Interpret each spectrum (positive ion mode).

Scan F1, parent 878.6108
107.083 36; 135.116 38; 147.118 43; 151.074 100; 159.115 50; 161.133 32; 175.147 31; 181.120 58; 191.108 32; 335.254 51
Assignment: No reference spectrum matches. Formula: undetermined. Low-mass fragments fit 159.115 C12H15+. RT 875 s.

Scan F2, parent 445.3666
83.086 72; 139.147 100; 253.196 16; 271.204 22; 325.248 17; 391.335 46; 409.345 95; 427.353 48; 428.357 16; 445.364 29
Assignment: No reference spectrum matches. Formula: undetermined. Mass differences fit H2O to 427.353, 2 H2O to 409.345. Low-mass fragments fit 139.147 C10H19+. RT 874 s.

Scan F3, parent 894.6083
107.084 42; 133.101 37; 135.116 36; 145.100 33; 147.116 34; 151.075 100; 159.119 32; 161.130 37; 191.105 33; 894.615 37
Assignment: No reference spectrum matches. Formula: undetermined. Low-mass fragments fit 145.100 C11H13+, 107.084 C8H11+. RT 875 s.

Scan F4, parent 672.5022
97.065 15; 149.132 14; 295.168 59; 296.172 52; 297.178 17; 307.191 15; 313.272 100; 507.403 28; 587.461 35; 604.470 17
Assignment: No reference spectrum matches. Formula: undetermined. RT 874 s.

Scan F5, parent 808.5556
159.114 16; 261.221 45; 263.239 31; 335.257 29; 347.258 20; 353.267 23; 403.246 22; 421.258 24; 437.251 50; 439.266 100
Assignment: Ion formula probably C45H78NO11+. RT 879 s.
Fragment ions: 261.221 C18H29O+; 347.258 C25H33N+•; 353.267 C21H37O4+; 403.246 C24H35O5+; 421.258 C27H35NO3+•; 437.251 C24H37O7+; 439.266 C24H39O7+

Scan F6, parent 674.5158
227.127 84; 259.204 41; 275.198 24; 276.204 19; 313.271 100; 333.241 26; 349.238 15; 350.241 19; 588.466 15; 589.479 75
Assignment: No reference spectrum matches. Formula: undetermined. RT 878 s.

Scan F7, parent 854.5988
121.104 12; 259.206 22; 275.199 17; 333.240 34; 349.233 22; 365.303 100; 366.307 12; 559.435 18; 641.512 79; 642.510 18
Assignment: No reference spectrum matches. Formula: undetermined. RT 876 s.

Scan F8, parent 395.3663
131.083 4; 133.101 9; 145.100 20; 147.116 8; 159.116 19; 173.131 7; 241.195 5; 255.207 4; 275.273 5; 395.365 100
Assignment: Ion formula probably C29H47+. RT 873 s.
Structure candidates, most likely first: 0.19 Ikshusterol, CCC(CCC(C)C1CCC2C3C(O)C=C4CC(O)CCC4(C)C3CCC12C)C(C)C as [M+H-2H2O]+; 0.04 Stigmast-4-ene-3,6-diol, CCC(CCC(C)C1CCC2C3CC(O)C4=CC(O)CCC4(C)C3CCC12C)C(C)C as [M+H-2H2O]+; 0.04 CCC(CCC(C)C1CCC2C3C=CC4=CC=CCC4(C)C3CCC12C)C(C)C as [M+H]+; 0.73 none of these
Fragment ions: 145.100 C11H13+; 159.116 C12H15+; 173.131 C13H17+; 395.365 C29H47+ precursor

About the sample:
Organism: Euphorbia lagascae
MS platform: maXis
Sample metadata: setting: botanical garden greenhouse; extract: ethyl acetate then acetonitrile; material: whole plant, pooled specimens; method: LC-MS/MS reverse phase C18, ESI positive, qTOF maXis II
Study: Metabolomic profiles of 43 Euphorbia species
Tags: Euphorbia, LC-MS
